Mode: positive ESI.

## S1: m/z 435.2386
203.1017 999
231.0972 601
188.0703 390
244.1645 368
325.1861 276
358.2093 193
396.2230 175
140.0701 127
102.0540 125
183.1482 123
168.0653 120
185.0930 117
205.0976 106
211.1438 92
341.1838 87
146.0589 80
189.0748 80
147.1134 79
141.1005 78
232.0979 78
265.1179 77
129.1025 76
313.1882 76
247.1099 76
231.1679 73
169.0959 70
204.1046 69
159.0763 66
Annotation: Low-mass fragments fit 168.0653 C8H10NO3+, 129.1025 C6H13N2O+, 102.0540 C4H8NO2+. It comes off at 0.7 min.

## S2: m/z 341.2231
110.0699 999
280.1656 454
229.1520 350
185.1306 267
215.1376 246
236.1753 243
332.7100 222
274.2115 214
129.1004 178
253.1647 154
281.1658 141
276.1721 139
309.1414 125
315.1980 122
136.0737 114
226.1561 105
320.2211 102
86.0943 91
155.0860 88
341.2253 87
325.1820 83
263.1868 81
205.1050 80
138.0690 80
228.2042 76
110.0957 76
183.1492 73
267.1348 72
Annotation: Low-mass fragments fit 110.0957 C7H12N+, 110.0699 C5H8N3+. Often a marker: 110.0699 (histidine immonium); isomers are possible. It comes off at 0.7 min.

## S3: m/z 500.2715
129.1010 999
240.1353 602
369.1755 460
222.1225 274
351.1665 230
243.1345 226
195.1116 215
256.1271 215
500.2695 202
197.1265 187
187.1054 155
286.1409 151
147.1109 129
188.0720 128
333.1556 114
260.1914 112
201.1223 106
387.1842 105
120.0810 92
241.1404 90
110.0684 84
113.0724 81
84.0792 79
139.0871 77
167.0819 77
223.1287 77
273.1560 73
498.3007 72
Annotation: Low-mass fragments fit 147.1109 C6H15N2O2+, 120.0810 C8H10N+. It comes off at 0.7 min.

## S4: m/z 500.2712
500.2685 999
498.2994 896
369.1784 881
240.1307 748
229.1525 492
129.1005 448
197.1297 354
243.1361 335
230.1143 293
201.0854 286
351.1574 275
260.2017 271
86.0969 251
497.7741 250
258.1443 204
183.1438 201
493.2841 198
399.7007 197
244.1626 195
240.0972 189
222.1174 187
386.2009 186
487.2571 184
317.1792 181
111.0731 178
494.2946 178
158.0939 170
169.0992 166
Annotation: Low-mass fragments fit 86.0969 C5H12N+. Often a marker: 86.0969 (leucine or isoleucine immonium); isomers are possible. It comes off at 2.8 min.

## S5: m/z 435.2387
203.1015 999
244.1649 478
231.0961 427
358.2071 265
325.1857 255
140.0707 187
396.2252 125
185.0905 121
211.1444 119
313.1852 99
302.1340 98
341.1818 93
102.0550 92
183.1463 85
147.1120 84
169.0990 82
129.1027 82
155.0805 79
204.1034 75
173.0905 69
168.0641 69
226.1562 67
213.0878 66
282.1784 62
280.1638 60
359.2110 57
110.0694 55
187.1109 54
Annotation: Low-mass fragments fit 173.0905 C7H13N2O3+, 140.0707 C7H10NO2+, 102.0550 C4H8NO2+. It comes off at 2.9 min.

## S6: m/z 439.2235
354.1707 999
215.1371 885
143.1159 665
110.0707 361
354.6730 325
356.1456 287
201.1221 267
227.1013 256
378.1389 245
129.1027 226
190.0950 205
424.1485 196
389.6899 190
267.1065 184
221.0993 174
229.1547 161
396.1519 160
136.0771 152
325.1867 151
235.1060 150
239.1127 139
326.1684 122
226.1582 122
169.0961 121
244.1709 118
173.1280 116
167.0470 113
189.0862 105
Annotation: Unassigned. It comes off at 2.9 min.

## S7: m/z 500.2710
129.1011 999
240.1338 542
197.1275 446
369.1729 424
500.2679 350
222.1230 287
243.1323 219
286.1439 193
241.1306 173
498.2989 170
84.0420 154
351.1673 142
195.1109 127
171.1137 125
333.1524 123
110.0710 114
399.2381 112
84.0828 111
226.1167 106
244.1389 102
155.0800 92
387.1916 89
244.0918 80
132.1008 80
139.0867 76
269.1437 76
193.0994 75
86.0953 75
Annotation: Tentative composition C22H38N5O8+. It comes off at 2.9 min.
Peak formulas, by exact mass: 500.2679 = C22H38N5O8+ (precursor) | 387.1916 = C21H27N2O5+ | 369.1729 = C16H25N4O6+ | 351.1673 = C21H23N2O3+ | 333.1524 = C15H25O8+ | 269.1437 = C8H21N4O6+ | 244.1389 = C9H18N5O3+ | 244.0918 = C9H14N3O5+ | 243.1323 = C11H19N2O4+ | 240.1338 = C11H18N3O3+ | 226.1167 = C10H16N3O3+ | 222.1230 = C11H16N3O2+ | 197.1275 = C10H17N2O2+ | 195.1109 = C10H15N2O2+ | 193.0994 = C15H13+ | 155.0800 = C7H11N2O2+ | 139.0867 = C7H11N2O+ | 132.1008 = C6H14NO2+ | 129.1011 = C6H13N2O+ | 110.0710 = C5H8N3+ | 86.0953 = C5H12N+

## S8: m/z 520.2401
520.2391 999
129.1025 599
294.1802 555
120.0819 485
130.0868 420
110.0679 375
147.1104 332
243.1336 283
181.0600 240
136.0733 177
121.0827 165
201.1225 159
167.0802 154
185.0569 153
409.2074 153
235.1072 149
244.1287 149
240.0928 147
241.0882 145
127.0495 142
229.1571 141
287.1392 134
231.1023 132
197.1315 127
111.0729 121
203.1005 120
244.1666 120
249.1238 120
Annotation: Low-mass fragments fit 129.1025 C6H13N2O+. It comes off at 2.9 min.

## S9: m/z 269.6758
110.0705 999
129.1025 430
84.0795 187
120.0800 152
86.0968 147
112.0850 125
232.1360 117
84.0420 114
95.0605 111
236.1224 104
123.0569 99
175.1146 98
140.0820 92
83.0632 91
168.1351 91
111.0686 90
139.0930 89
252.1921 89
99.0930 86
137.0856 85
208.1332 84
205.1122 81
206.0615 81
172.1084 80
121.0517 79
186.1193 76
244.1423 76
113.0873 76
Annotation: Unknown. It comes off at 3.0 min.

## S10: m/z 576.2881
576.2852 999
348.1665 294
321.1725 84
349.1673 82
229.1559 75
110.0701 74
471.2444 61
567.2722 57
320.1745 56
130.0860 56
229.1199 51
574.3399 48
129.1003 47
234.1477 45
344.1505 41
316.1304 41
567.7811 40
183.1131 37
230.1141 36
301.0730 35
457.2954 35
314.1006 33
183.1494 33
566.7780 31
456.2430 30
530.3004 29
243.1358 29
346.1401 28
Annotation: Low-mass fragments fit 130.0860 C6H12NO2+, 110.0701 C5H8N3+. Often a marker: 110.0701 (histidine immonium); isomers are possible. It comes off at 3.0 min.

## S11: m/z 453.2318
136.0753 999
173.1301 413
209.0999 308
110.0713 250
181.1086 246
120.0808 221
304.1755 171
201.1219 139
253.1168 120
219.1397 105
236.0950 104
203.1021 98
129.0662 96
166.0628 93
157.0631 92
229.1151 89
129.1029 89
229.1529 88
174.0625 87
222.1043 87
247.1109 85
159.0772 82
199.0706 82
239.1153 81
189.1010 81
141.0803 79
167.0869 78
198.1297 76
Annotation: Tentative composition C21H33N4O7+. This scan alone may not settle the call. It comes off at 3.0 min.
Candidates for C21H32N4O7 [M+H]+, with the chance of each: CC(C)CC(NC(=O)C(N)CO)C(=O)NC(Cc1ccc(O)cc1)C(=O)NC(C)C(=O)O (10%) | not listed (90%)
Peak formulas, by exact mass: 304.1755 = C14H26NO6+ | 253.1168 = C12H17N2O4+ | 247.1109 = C18H15O+ | 239.1153 = C15H15N2O+ | 229.1529 = C11H21N2O3+ | 209.0999 = C8H17O6+ | 203.1021 = C8H15N2O4+ | 201.1219 = C9H17N2O3+ | 199.0706 = C8H11N2O4+ | 189.1010 = C11H13N2O+ | 181.1086 = C10H15NO2+• | 157.0631 = C11H9O+ | 136.0753 = C8H10NO+ | 129.0662 = C5H9N2O2+ | 120.0808 = C8H10N+ | 110.0713 = C5H8N3+

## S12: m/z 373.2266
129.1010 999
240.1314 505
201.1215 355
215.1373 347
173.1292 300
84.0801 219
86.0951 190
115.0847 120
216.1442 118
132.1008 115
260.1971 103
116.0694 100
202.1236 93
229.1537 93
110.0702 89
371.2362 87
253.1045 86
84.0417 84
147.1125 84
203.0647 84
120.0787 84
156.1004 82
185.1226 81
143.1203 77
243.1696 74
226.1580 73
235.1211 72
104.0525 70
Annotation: Low-mass fragments fit 116.0694 C5H10NO2+, 110.0702 C5H8N3+, 86.0951 C5H12N+, 84.0801 C5H10N+. Often a marker: 86.0951 (leucine or isoleucine immonium), 84.0801 (lysine or pipecolate immonium); isomers are possible. It comes off at 3.0 min.

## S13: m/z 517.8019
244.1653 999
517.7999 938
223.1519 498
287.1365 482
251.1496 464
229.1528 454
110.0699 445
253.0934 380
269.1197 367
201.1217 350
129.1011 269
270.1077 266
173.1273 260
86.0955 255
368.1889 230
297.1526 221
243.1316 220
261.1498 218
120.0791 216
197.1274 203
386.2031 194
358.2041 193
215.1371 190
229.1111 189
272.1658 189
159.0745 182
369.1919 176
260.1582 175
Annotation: Low-mass fragments fit 110.0699 C5H8N3+, 86.0955 C5H12N+. Often a marker: 110.0699 (histidine immonium), 86.0955 (leucine or isoleucine immonium); isomers are possible. It comes off at 3.0 min.

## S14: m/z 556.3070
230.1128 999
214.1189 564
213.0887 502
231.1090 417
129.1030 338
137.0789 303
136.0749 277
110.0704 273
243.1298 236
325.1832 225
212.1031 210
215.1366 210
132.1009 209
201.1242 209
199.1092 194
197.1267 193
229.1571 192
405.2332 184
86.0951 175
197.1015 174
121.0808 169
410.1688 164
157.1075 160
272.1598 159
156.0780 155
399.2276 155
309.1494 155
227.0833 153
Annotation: Low-mass fragments fit 86.0951 C5H12N+. Often a marker: 86.0951 (leucine or isoleucine immonium); isomers are possible. It comes off at 3.0 min.

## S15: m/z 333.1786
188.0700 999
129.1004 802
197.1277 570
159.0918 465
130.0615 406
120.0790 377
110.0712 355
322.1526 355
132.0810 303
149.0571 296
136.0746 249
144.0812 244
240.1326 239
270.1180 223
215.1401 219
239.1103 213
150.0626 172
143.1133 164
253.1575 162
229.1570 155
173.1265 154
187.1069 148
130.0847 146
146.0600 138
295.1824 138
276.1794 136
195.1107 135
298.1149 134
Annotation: Tentative composition C16H26N2NaO4+. This scan alone may not settle the call. It comes off at 3.1 min.
Peak formulas, by exact mass: 215.1401 = C13H20NaO+ | 195.1107 = C10H15N2O2+ | 187.1069 = C8H15N2O3+ | 173.1265 = C8H17N2O2+ | 159.0918 = C10H11N2+ | 149.0571 = C7H10NaO2+ | 146.0600 = C9H8NO+ | 136.0746 = C8H10NO+ | 132.0810 = C9H10N+ | 130.0847 = C6H12NO2+ | 130.0615 = C7H9NNa+ | 120.0790 = C8H10N+

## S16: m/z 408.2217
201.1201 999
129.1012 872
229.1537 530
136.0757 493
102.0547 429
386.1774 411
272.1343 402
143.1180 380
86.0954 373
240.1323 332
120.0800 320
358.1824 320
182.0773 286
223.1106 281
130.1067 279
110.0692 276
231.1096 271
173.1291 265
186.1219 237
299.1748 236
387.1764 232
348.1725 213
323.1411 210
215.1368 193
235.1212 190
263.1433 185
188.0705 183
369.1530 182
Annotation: Low-mass fragments fit 143.1180 C7H15N2O+, 136.0757 C8H10NO+, 120.0800 C8H10N+, 102.0547 C4H8NO2+, 86.0954 C5H12N+. Often a marker: 136.0757 (tyrosine immonium), 120.0800 (phenylalanine immonium), 86.0954 (leucine or isoleucine immonium); isomers are possible. It comes off at 3.1 min.

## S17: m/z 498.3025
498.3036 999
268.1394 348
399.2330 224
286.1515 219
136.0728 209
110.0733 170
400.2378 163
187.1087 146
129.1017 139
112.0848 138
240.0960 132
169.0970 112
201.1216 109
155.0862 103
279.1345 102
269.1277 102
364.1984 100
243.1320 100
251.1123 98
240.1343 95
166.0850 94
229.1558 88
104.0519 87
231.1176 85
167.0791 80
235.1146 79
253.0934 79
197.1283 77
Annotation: Ion C22H40N7O6+, likely [M+H]+ of C22H39N7O6; structure open. This scan alone may not settle the call. It comes off at 3.1 min.
Candidates for C22H39N7O6 [M+H]+, with the chance of each: CC(C)CC(NC(=O)C(CCCNC(=N)N)NC(=O)C1CCC(=O)N1)C(=O)NC(C(=O)O)C(C)C (in silico) (10%) | CCC(C)C(NC(=O)C(CCCNC(=N)N)NC(=O)C1CCC(=O)N1)C(=O)NC(C(=O)O)C(C)C (in silico) (4%) | not listed (86%)
Peak formulas, by exact mass: 498.3036 = C22H40N7O6+ (precursor) | 400.2378 = C17H32N6O5+• | 399.2330 = C17H31N6O5+ | 286.1515 = C13H22N2O5+• | 269.1277 = C16H17N2O2+ | 268.1394 = C11H18N5O3+ | 251.1123 = C11H15N4O3+ | 243.1320 = C11H19N2O4+ | 240.0960 = C10H14N3O4+ | 231.1176 = C7H15N6O3+ | 201.1216 = C9H17N2O3+ | 197.1283 = C10H17N2O2+ | 187.1087 = C11H13N3+• | 169.0970 = C8H13N2O2+ | 167.0791 = C6H9N5O+• | 166.0850 = C9H12NO2+ | 129.1017 = C6H13N2O+

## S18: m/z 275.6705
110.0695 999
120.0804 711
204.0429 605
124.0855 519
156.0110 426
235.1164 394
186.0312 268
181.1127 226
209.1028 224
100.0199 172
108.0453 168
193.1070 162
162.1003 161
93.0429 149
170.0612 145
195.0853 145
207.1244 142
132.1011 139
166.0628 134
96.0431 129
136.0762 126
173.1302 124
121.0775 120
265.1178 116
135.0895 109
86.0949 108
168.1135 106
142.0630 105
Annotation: Unknown. It comes off at 3.1 min.

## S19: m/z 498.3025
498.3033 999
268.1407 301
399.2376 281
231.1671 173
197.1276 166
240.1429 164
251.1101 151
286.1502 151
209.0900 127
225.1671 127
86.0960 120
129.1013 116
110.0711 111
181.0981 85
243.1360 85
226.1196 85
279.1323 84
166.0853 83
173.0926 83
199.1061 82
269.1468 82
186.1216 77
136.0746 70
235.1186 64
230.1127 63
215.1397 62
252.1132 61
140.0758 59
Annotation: Ion C22H40N7O6+, likely [M+H]+ of C22H39N7O6; structure open. This scan alone may not settle the call. It comes off at 3.1 min.
Candidates for C22H39N7O6 [M+H]+, with the chance of each: CC(C)CC(NC(=O)C(CCCNC(=N)N)NC(=O)C1CCC(=O)N1)C(=O)NC(C(=O)O)C(C)C (in silico) (10%) | CCC(C)C(NC(=O)C(CCCNC(=N)N)NC(=O)C1CCC(=O)N1)C(=O)NC(C(=O)O)C(C)C (in silico) (4%) | not listed (86%)
Peak formulas, by exact mass: 498.3033 = C22H40N7O6+ (precursor) | 399.2376 = C20H29N7O2+• | 286.1502 = C11H20N5O4+ | 279.1323 = C14H19N2O4+ | 243.1360 = C16H19O2+ | 225.1671 = C6H21N6O3+ | 215.1397 = C13H17N3+• | 209.0900 = C10H13N2O3+ | 199.1061 = C9H15N2O3+ | 197.1276 = C10H17N2O2+ | 173.0926 = C10H11N3+• | 166.0853 = C9H12NO2+ | 136.0746 = C8H10NO+ | 129.1013 = C6H13N2O+ | 110.0711 = C5H8N3+ | 86.0960 = C5H12N+

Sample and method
Sample origin: Homo sapiens
Mass spectrometer: maXis
Clinical group: cystic fibrosis
Method: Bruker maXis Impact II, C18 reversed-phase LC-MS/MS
Material: sputum
Extract: ethyl acetate and methanol
Project: Longitudinal CF Sputum Samples
